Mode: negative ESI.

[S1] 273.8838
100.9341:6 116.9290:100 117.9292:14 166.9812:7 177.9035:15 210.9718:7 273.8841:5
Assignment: Likely inorganic or metal-containing ion. Estimated probability 0.80. The spectrum may be mixed. tR 5.2 min. Energy setting: 30.

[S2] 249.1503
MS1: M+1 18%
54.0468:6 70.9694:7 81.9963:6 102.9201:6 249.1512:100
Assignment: Tentative composition C15H21O3-. tR 5.1 min. Energy setting: 30.

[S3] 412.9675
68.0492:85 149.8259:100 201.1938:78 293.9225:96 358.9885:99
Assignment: Likely inorganic or metal-containing ion. Estimated probability 0.65. tR 4.9 min. Energy setting: 30.

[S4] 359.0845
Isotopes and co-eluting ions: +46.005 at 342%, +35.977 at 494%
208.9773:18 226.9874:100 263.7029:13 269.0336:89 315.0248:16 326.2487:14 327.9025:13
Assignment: Candidate ion formulas, none certain: C12H23O8S2- (61% of fragment height). tR 5.2 min. Energy setting: 30.

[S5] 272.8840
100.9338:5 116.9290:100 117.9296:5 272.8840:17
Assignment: Likely inorganic or metal-containing ion. Estimated probability 0.80. tR 4.9 min. Energy setting: 30.

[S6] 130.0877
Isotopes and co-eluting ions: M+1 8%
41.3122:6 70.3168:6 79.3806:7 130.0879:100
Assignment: Composition C6H12NO2-; not identified further. A better scan would help confirm this. tR 5.3 min. Energy setting: 30.

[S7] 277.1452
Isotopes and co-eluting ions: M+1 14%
121.0298:100[C7H5O2-] 277.1464:16[precursor]
Assignment: Tentative composition C16H21O4-. A better scan would help confirm this. Estimated probability 0.88. tR 5.1 min. Energy setting: 30.

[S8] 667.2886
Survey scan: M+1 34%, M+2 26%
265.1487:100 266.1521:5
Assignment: Candidate ion formulas, none certain: C26H53O15P2- (83% of fragment height). tR 5.3 min. Energy setting: 30.

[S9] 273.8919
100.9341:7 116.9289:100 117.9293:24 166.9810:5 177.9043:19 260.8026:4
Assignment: Likely inorganic or metal-containing ion. Estimated probability 0.80. The spectrum may be mixed. tR 4.9 min. Energy setting: 30.

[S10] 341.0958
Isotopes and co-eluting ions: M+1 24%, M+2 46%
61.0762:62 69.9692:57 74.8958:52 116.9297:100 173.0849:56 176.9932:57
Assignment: Tentative composition C20H18ClO3-. Another ion of the same compound would help confirm this. Some main peaks are unassigned, so the spectrum may be mixed. tR 5.2 min. Energy setting: 30.

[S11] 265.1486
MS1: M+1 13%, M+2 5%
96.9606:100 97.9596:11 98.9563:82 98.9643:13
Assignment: Tentatively Dodecyl sulfate, CCCCCCCCCCCCOS(=O)(=O)O or a related isomer (C12H26O4S, [M-H]-). Some main peaks are unassigned, so the spectrum may be mixed. tR 5.3 min. Energy setting: 30.

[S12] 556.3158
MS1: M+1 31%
164.0728:25[C9H10NO2-] 274.0986:46[C17H12N3O-] 289.1205:35[C15H17N2O4-] 303.1401:36[C21H19O2-] 343.1550:62[C20H23O5-] 358.1758:100[C14H24N5O6-] 372.1938:46[C20H26N3O4-] 531.9781:21 556.3162:32[precursor]
Assignment: Tentative composition C29H42N5O6-. Estimated probability 0.63. tR 5.2 min. Energy setting: 30.
Ranked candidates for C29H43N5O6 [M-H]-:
- CNC(C)C(=O)NC(C(=O)N1CCC2Oc3ccc(OC)c(c3)C=CNC(=O)C(CC(C)C)NC(=O)C21)C(C)C 0.42
- other 0.58

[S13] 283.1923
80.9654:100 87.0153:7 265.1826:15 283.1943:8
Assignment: Composition C16H27O4-; not identified further. Some main peaks are unassigned, so the spectrum may be mixed. The spectrum may be mixed. tR 4.9 min. Energy setting: 30.

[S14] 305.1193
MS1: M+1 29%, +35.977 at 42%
71.0985:5 93.0349:41[C6H5O-] 130.9955:4 174.9569:6 211.0770:100[C14H11O2- (C6H6O lost)] 240.9291:4
Assignment: Tentative composition C20H17O3-. Estimated probability 0.81. tR 5.2 min. Energy setting: 30.

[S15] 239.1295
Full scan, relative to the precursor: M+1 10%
53.0041:7[C3HO-] 86.8977:8 116.9293:22 142.0116:8 154.0641:21[C8H10O3-•] 158.9274:8 167.1462:12 194.9070:32 195.1398:100[C12H19O2- (CO2 lost)]
Assignment: Likely formula C13H20O4 ([M-H]-, ion C13H19O4-). A better scan would help confirm this. Estimated probability 0.74. tR 5.1 min. Energy setting: 30.

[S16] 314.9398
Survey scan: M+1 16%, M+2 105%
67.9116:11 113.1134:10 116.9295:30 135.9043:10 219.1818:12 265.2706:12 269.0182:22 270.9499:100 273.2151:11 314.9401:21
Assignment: Tentative composition C13H6Cl3O3-. A better scan would help confirm this. tR 5.0 min. Energy setting: 30.

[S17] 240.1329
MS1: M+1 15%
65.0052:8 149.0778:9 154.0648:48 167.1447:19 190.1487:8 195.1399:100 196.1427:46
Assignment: Likely formula C13H20O4 ([M-H]-, ion C13H19O4-). The selected precursor is its M+1 isotope peak. Estimated probability 0.74. tR 5.1 min. Energy setting: 30.

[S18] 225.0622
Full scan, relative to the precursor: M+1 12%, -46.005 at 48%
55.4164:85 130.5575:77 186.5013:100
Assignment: Composition C7H13O8-; not identified further. A better scan would help confirm this. Some main peaks are unassigned, so the spectrum may be mixed. tR 5.3 min. Energy setting: 30.

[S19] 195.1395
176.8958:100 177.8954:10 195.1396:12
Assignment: Composition C12H19O2-; not identified further. May be an in-source fragment. The spectrum may be mixed. tR 5.1 min. Energy setting: 30.

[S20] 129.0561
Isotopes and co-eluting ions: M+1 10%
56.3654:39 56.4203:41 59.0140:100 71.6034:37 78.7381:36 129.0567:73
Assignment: Composition C6H9O3-; not identified further. A better scan would help confirm this. tR 5.3 min. Energy setting: 30.

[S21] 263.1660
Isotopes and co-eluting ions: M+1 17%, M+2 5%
219.1759:10[C15H23O- (CO2 lost)] 243.0627:7 263.1658:100[precursor]
Assignment: Composition C16H23O3-; not identified further. A better scan would help confirm this. Estimated probability 0.92. tR 5.1 min. Energy setting: 30.
Ranked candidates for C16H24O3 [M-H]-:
- 2-(3,5-ditert-butyl-4-hydroxyphenyl)acetic acid, CC(C)(C)c1cc(CC(=O)O)cc(C(C)(C)C)c1O 0.21
- other 0.79

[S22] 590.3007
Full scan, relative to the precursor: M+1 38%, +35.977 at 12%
164.0720:26[C9H10NO2-] 183.1162:28 241.0991:40[C14H13N2O2-] 252.1734:19 279.0920:86[C17H13NO3-•] 294.1146:62[C18H16NO3-] 391.1562:48[C24H23O5-] 406.1765:100[C23H24N3O4-] 407.9836:21 433.1677:30[C26H25O6-]
Assignment: Tentatively Nummularine B, CNC(C)C(=O)NC(C(=O)N1CCC2Oc3ccc(OC)c(c3)C=CNC(=O)C(Cc3ccccc3)NC(=O)C21)C(C)C or a related isomer (C32H41N5O6, [M-H]-). Estimated probability 0.60. tR 5.3 min. Energy setting: 30.
Ranked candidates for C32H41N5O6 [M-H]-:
- Nummularine B, CNC(C)C(=O)NC(C(=O)N1CCC2Oc3ccc(OC)c(c3)C=CNC(=O)C(Cc3ccccc3)NC(=O)C21)C(C)C 0.60
- COc1ccc2cc1C=CNC(=O)C(Cc1ccccc1)NC(=O)C1C(CCN1C(=O)C(NC(=O)CN(C)C)C(C)C)O2 0.06
- CNC(C)C(=O)NC(C(=O)N1CCC2Oc3ccc(c(OC)c3)C=CNC(=O)C(Cc3ccccc3)NC(=O)C21)C(C)C 0.05
- other 0.29

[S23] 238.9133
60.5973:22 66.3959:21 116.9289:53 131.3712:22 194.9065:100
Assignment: Likely inorganic or metal-containing ion. A better scan would help confirm this. Estimated probability 0.78. tR 5.0 min. Energy setting: 30.

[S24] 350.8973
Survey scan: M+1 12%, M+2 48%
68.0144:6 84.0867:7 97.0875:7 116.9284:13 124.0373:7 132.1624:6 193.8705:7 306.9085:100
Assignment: Composition C13H5Cl4O3-; not identified further. The selected precursor is its M+2 isotope peak. tR 5.0 min. Energy setting: 30.

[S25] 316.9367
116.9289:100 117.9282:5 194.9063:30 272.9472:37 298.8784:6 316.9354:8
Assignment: Likely inorganic or metal-containing ion. Estimated probability 0.80. The spectrum may be mixed. tR 5.0 min. Energy setting: 30.

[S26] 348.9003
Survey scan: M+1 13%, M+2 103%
90.9236:11 203.7535:10 304.9112:100[C12H5Cl4O- (CO2 lost)]
Assignment: Likely formula C13H6Cl4O3 ([M-H]-, ion C13H5Cl4O3-). A better scan would help confirm this. Estimated probability 0.75. tR 5.0 min. Energy setting: 30.
Ranked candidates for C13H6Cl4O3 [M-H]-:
- 4,5-dichloro-2-(3,4-dichlorophenoxy)benzoic acid, O=C(O)c1cc(Cl)c(Cl)cc1Oc1ccc(Cl)c(Cl)c1 0.11
- other 0.89

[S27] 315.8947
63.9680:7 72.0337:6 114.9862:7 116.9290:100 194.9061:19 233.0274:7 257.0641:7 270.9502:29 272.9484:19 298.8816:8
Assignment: Likely inorganic or metal-containing ion. Estimated probability 0.80. tR 5.0 min. Energy setting: 30.

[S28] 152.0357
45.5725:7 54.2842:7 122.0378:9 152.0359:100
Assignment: Composition C7H6NO3-; not identified further. A better scan would help confirm this. tR 5.0 min. Energy setting: 30.

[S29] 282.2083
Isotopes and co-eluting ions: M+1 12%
74.0251:100[C2H4NO2-] 222.9182:4 282.2092:32[precursor]
Assignment: Tentatively the lipid FA 14:1 amide of glycine (C16H29NO3, [M-H]-). A better scan would help confirm this. Estimated probability 0.52. tR 5.1 min. Energy setting: 30.

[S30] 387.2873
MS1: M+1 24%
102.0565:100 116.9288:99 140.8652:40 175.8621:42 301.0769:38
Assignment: Tentative composition C20H39N2O5-. Some main peaks are unassigned, so the spectrum may be mixed. tR 5.3 min. Energy setting: 30.

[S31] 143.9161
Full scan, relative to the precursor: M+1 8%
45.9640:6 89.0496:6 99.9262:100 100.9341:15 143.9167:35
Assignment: Likely inorganic or metal-containing ion. Estimated probability 0.65. tR 4.9 min. Energy setting: 30.

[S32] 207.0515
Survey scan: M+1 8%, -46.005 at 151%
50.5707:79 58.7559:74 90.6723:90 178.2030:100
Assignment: Composition C7H11O7-; not identified further. A better scan would help confirm this. Some main peaks are unassigned, so the spectrum may be mixed. tR 5.3 min. Energy setting: 30.

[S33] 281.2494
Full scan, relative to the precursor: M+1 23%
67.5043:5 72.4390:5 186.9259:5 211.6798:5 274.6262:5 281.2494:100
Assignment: Composition C18H33O2-; not identified further. A better scan would help confirm this. tR 5.3 min. Energy setting: 30.

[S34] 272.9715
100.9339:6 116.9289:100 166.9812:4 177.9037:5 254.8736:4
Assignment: Likely inorganic or metal-containing ion. Estimated probability 0.80. The spectrum may be mixed. tR 5.0 min. Energy setting: 30.

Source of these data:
Species: Acinetobacter johnsonii
Mass spectrometer: Thermo Orbitrap Exploris 120
Sample: group: psychrophile; treatment: psychrophilic isolate inoculated, 6.5 C for 10 days; material: sterilized milk culture; strain: isolate F22; method: negative ion mode; chromatography: Reversed phase; ACQUITY UPLC HSS T3 (150 x 2.1mm,1.8um)
Dataset: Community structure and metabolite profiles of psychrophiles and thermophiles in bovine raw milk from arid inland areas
